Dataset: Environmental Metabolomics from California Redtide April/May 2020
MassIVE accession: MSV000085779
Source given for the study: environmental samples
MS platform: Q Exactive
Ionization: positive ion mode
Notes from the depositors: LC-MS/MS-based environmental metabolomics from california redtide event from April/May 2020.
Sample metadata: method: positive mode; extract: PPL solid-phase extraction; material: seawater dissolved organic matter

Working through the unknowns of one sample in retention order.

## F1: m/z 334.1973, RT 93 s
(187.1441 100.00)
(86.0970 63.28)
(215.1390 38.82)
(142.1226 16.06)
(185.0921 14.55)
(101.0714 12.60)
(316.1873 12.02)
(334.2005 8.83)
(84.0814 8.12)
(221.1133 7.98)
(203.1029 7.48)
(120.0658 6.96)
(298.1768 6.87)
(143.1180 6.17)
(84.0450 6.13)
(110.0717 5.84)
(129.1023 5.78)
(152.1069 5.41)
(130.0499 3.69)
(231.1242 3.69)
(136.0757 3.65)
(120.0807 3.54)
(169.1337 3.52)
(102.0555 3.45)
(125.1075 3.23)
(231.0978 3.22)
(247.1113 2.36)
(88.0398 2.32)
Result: [M+H]+ of C14H27N3O6; a weak lead is Thr-Thr-Ile, CCC(C)C(NC(=O)C(NC(=O)C(N)C(C)O)C(C)O)C(=O)O or something close to it.
Fragment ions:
- 84.0450: C4H6NO+
- 84.0814: C5H10N+
- 86.0970: C5H12N+
- 101.0714: C4H9N2O+
- 110.0717: C5H8N3+
- 120.0658: C4H10NO3+
- 129.1023: C6H13N2O+
- 142.1226: C8H16NO+
- 143.1180: C7H15N2O+
- 152.1069: C9H14NO+
- 185.0921: C8H13N2O3+
- 187.1441: C9H19N2O2+
- 203.1029: C8H15N2O4+
- 215.1390: C10H19N2O3+
- 221.1133: C8H17N2O5+
- 298.1768: C14H24N3O4+ (2 H2O lost)
- 316.1873: C14H26N3O5+ (H2O lost)
- 334.2005: precursor

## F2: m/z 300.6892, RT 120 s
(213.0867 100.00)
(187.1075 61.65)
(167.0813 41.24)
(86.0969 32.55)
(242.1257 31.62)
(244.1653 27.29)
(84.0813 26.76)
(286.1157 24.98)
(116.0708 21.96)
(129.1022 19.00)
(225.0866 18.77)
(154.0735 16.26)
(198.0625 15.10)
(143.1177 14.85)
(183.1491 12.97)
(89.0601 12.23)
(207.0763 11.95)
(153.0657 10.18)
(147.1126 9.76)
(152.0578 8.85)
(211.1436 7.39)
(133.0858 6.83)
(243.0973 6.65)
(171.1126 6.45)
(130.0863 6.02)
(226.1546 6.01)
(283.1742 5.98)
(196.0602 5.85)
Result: Fragments with one fitting formula: 89.0601 C4H9O2+, 86.0969 C5H12N+, 84.0813 C5H10N+.

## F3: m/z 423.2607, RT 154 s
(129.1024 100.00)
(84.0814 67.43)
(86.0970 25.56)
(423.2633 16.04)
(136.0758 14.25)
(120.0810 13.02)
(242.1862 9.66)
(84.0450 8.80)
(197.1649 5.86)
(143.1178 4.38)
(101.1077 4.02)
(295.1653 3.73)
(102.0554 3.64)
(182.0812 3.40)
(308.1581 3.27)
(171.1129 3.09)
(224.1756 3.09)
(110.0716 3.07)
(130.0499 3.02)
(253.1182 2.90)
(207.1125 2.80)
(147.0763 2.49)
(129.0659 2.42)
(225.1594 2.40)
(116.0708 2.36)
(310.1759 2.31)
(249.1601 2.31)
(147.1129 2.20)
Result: [M+H]+ of C21H34N4O5; a weak lead is Lys-Leu-Tyr, CC(C)CC(NC(=O)C(N)CCCCN)C(=O)NC(Cc1ccc(O)cc1)C(=O)O or something close to it.
Fragment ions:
- 84.0450: C4H6NO+
- 84.0814: C5H10N+
- 86.0970: C5H12N+
- 101.1077: C5H13N2+
- 120.0810: C8H10N+
- 129.1024: C6H13N2O+
- 136.0758: C8H10NO+
- 143.1178: C7H15N2O+
- 197.1649: C11H21N2O+
- 242.1862: C12H24N3O2+
- 423.2633: precursor
Structure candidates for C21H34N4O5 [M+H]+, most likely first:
- Lys-Leu-Tyr, CC(C)CC(NC(=O)C(N)CCCCN)C(=O)NC(Cc1ccc(O)cc1)C(=O)O, p=24%
- Lys-Ile-Tyr, CCC(C)C(NC(=O)C(N)CCCCN)C(=O)NC(Cc1ccc(O)cc1)C(=O)O, p=13%
- Leu-Lys-Tyr, CC(C)CC(N)C(=O)NC(CCCCN)C(=O)NC(Cc1ccc(O)cc1)C(=O)O, p=11%
- something else, p=52%

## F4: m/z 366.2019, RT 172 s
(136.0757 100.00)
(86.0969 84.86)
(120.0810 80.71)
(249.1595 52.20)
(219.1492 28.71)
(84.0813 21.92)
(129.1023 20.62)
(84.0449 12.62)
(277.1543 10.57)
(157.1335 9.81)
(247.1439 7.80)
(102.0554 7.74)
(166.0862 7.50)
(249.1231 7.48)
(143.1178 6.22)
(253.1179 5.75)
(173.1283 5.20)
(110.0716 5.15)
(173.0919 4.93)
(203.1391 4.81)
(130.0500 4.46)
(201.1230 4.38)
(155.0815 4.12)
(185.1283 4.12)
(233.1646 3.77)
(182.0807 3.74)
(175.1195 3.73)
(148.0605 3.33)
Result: [M+H]+ of C18H27N3O5; a weak lead is Leu-Ala-Tyr, CC(C)CC(N)C(=O)NC(C)C(=O)NC(Cc1ccc(O)cc1)C(=O)O or something close to it. Likely class: Polypeptides.
Fragment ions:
- 84.0449: C4H6NO+
- 84.0813: C5H10N+
- 86.0969: C5H12N+
- 102.0554: C4H8NO2+
- 110.0716: C5H8N3+
- 120.0810: C8H10N+
- 129.1023: C6H13N2O+
- 130.0500: C5H8NO3+
- 136.0757: C8H10NO+
- 143.1178: C7H15N2O+
- 155.0815: C7H11N2O2+
- 157.1335: C8H17N2O+
- 166.0862: C9H12NO2+
- 173.0919: C7H13N2O3+
- 173.1283: C8H17N2O2+
- 185.1283: C9H17N2O2+
- 201.1230: C9H17N2O3+
- 203.1391: C9H19N2O3+
- 219.1492: C13H19N2O+
- 247.1439: C14H19N2O2+
- 249.1231: C13H17N2O3+
- 249.1595: C14H21N2O2+
- 253.1179: C12H17N2O4+
- 277.1543: C15H21N2O3+ (C3H7NO2 lost)

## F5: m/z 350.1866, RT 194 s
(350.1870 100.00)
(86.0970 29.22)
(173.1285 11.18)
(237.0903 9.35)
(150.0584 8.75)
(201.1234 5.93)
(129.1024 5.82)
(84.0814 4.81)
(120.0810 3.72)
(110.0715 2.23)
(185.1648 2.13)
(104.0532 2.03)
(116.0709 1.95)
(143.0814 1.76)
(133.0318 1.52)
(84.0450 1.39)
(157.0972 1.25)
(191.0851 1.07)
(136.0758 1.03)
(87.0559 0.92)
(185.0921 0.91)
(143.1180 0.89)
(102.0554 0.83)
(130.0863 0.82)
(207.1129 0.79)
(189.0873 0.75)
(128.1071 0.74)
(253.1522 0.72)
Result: Fragments with one fitting formula: 173.1285 C8H17N2O2+, 143.0814 C6H11N2O2+, 129.1024 C6H13N2O+, 120.0810 C8H10N+, 116.0709 C5H10NO2+, 110.0715 C5H8N3+, 86.0970 C5H12N+, 84.0814 C5H10N+.

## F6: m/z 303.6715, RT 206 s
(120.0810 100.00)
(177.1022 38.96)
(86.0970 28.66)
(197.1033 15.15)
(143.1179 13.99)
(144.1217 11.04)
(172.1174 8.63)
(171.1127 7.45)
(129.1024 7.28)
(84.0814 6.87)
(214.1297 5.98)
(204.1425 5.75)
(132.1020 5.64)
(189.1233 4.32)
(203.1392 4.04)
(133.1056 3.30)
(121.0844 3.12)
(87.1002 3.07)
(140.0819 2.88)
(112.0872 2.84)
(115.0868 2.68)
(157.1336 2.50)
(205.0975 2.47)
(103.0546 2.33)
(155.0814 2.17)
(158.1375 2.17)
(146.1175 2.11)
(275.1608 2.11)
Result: Fragments with one fitting formula: 86.0970 C5H12N+, 84.0814 C5H10N+.

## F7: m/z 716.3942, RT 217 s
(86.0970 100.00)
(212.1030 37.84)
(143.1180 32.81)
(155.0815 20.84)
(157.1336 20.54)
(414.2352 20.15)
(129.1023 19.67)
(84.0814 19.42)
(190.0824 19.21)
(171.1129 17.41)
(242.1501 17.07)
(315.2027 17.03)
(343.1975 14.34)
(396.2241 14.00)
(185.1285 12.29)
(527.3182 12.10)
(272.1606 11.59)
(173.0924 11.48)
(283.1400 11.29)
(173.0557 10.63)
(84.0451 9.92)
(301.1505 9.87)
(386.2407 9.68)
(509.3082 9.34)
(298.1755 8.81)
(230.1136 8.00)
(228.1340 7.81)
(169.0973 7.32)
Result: Candidate ion formulas, none certain: C29H58N5O15+, score 0.10. Fragments with one fitting formula: 173.0924 C7H13N2O3+, 173.0557 C6H9N2O4+, 171.1129 C8H15N2O2+, 169.0973 C8H13N2O2+, 157.1336 C8H17N2O+, 155.0815 C7H11N2O2+, 143.1180 C7H15N2O+, 129.1023 C6H13N2O+, 86.0970 C5H12N+, 84.0814 C5H10N+, 84.0451 C4H6NO+.

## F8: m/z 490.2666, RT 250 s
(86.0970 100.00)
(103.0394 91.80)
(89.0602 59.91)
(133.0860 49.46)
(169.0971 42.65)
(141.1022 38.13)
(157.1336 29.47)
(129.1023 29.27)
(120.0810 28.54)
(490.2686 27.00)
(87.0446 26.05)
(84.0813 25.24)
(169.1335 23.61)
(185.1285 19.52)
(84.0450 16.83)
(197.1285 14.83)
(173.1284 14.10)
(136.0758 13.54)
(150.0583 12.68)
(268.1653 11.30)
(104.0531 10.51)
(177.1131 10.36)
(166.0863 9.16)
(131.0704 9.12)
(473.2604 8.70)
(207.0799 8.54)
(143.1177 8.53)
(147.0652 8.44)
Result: Fragments with one fitting formula: 173.1284 C8H17N2O2+, 169.1335 C9H17N2O+, 169.0971 C8H13N2O2+, 157.1336 C8H17N2O+, 147.0652 C6H11O4+, 143.1177 C7H15N2O+, 141.1022 C7H13N2O+, 136.0758 C8H10NO+, 133.0860 C6H13O3+, 131.0704 C6H11O3+, 129.1023 C6H13N2O+, 120.0810 C8H10N+, 103.0394 C4H7O3+, 89.0602 C4H9O2+, 87.0446 C4H7O2+, 86.0970 C5H12N+, 84.0813 C5H10N+, 84.0450 C4H6NO+.

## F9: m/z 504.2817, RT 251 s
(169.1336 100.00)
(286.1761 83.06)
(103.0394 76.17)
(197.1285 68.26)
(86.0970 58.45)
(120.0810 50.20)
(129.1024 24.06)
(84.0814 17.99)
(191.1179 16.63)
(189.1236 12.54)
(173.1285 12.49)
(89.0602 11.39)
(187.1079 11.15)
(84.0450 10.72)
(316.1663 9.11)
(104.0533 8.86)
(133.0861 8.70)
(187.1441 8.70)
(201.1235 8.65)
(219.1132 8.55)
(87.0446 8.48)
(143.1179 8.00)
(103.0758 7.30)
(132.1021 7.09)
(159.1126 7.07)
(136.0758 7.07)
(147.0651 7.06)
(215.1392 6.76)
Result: Candidate ion formulas, none certain: C25H38N5O6+, score 0.09. Fragments with one fitting formula: 173.1285 C8H17N2O2+, 169.1336 C9H17N2O+, 159.1126 C7H15N2O2+, 143.1179 C7H15N2O+, 136.0758 C8H10NO+, 133.0861 C6H13O3+, 132.1021 C6H14NO2+, 129.1024 C6H13N2O+, 120.0810 C8H10N+, 103.0758 C5H11O2+, 103.0394 C4H7O3+, 89.0602 C4H9O2+, 87.0446 C4H7O2+, 86.0970 C5H12N+, 84.0814 C5H10N+, 84.0450 C4H6NO+.

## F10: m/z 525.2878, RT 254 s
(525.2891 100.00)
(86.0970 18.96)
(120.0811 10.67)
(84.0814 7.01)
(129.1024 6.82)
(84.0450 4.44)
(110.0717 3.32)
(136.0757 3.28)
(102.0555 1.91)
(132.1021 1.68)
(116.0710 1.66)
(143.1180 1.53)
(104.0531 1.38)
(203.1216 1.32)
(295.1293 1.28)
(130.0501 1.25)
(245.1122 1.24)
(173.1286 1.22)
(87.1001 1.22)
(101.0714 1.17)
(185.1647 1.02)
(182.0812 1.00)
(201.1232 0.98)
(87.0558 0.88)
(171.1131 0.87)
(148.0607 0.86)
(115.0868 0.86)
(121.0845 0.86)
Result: Fragments with one fitting formula: 173.1286 C8H17N2O2+, 143.1180 C7H15N2O+, 136.0757 C8H10NO+, 132.1021 C6H14NO2+, 130.0501 C5H8NO3+, 129.1024 C6H13N2O+, 120.0811 C8H10N+, 116.0710 C5H10NO2+, 110.0717 C5H8N3+, 102.0555 C4H8NO2+, 101.0714 C4H9N2O+, 86.0970 C5H12N+, 84.0814 C5H10N+, 84.0450 C4H6NO+.

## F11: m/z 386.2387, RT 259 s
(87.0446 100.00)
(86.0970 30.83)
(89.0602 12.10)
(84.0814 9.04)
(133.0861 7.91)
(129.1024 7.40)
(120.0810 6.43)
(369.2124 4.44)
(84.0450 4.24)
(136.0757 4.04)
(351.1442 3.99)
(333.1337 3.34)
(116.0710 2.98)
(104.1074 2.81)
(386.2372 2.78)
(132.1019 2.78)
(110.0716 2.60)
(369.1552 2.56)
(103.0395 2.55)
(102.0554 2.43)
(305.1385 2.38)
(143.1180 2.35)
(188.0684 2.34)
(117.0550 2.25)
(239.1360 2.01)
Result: Composition C16H36NO9+; not identified further. A better scan would help confirm this.
Fragment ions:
- 87.0446: C4H7O2+
- 89.0602: C4H9O2+
- 133.0861: C6H13O3+
- 369.2124: C16H33O9+ (NH3 lost)
- 386.2372: precursor

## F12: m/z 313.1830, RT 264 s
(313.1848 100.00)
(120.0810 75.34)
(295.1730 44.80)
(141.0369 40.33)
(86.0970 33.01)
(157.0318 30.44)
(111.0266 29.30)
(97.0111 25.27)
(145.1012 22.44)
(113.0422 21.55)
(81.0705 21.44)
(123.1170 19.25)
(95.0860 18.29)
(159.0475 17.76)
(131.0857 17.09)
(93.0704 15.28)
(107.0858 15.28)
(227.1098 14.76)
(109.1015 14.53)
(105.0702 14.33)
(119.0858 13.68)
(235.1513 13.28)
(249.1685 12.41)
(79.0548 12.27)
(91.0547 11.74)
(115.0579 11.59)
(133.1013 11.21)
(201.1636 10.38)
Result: Losses from the precursor: H2O to 295.1730, CH2O2 + H2O to 249.1685. Fragments with one fitting formula: 133.1013 C10H13+, 123.1170 C9H15+, 119.0858 C9H11+, 109.1015 C8H13+, 107.0858 C8H11+, 105.0702 C8H9+, 95.0860 C7H11+, 93.0704 C7H9+, 91.0547 C7H7+, 86.0970 C5H12N+, 81.0705 C6H9+, 79.0548 C6H7+.

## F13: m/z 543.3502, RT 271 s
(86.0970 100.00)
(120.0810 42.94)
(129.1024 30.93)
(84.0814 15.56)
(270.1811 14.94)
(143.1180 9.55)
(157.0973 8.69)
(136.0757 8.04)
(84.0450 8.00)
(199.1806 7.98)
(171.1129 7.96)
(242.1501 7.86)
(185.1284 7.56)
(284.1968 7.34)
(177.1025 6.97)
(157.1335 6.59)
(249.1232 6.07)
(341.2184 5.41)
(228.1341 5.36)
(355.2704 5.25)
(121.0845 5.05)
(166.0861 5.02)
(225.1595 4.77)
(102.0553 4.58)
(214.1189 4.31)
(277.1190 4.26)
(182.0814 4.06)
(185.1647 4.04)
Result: Fragments with one fitting formula: 171.1129 C8H15N2O2+, 157.1335 C8H17N2O+, 157.0973 C7H13N2O2+, 143.1180 C7H15N2O+, 136.0757 C8H10NO+, 129.1024 C6H13N2O+, 120.0810 C8H10N+, 86.0970 C5H12N+, 84.0814 C5H10N+, 84.0450 C4H6NO+.

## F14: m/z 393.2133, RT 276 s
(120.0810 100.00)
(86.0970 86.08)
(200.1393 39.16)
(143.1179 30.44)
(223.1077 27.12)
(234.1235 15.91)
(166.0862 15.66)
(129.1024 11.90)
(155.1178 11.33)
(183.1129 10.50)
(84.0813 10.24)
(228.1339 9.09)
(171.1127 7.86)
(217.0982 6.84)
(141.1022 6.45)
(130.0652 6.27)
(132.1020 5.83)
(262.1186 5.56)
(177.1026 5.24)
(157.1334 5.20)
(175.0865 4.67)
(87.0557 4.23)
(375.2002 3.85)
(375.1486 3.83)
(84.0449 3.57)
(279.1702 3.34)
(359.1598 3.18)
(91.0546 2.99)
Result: [M+H]+ of C19H28N4O5; a weak lead is Asn-Ile-Phe, CCC(C)C(NC(=O)C(N)CC(N)=O)C(=O)NC(Cc1ccccc1)C(=O)O or something close to it. Likely class: Polypeptides.
Fragment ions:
- 84.0813: C5H10N+
- 86.0970: C5H12N+
- 87.0557: C3H7N2O+
- 120.0810: C8H10N+
- 129.1024: C6H13N2O+
- 130.0652: C9H8N+
- 132.1020: C6H14NO2+
- 141.1022: C7H13N2O+
- 143.1179: C7H15N2O+
- 155.1178: C8H15N2O+
- 157.1334: C8H17N2O+
- 166.0862: C9H12NO2+
- 171.1127: C8H15N2O2+
- 175.0865: C10H11N2O+
- 177.1026: C10H13N2O+
- 183.1129: C9H15N2O2+
- 200.1393: C9H18N3O2+
- 217.0982: C12H13N2O2+
- 223.1077: C11H15N2O3+
- 228.1339: C10H18N3O3+
- 234.1235: C12H16N3O2+
- 262.1186: C13H16N3O3+
Structure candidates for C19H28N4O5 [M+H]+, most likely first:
- Asn-Ile-Phe, CCC(C)C(NC(=O)C(N)CC(N)=O)C(=O)NC(Cc1ccccc1)C(=O)O, p=9%
- Asn-Leu-Phe, CC(C)CC(NC(=O)C(N)CC(N)=O)C(=O)NC(Cc1ccccc1)C(=O)O, p=8%
- something else, p=83%

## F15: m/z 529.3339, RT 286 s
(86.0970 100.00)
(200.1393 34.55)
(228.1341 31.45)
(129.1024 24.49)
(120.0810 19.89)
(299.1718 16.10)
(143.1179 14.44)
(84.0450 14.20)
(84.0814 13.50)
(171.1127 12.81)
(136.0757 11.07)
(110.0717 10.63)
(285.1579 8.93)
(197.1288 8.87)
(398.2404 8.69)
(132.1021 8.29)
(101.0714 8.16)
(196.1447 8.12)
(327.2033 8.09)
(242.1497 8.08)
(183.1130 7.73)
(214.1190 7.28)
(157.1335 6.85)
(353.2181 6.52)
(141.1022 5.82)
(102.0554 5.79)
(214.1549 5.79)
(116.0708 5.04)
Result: Candidate ion formulas, none certain: C24H45N6O7+, score 0.24. Fragments with one fitting formula: 171.1127 C8H15N2O2+, 157.1335 C8H17N2O+, 143.1179 C7H15N2O+, 141.1022 C7H13N2O+, 136.0757 C8H10NO+, 132.1021 C6H14NO2+, 129.1024 C6H13N2O+, 120.0810 C8H10N+, 116.0708 C5H10NO2+, 110.0717 C5H8N3+, 102.0554 C4H8NO2+, 101.0714 C4H9N2O+, 86.0970 C5H12N+, 84.0814 C5H10N+, 84.0450 C4H6NO+.
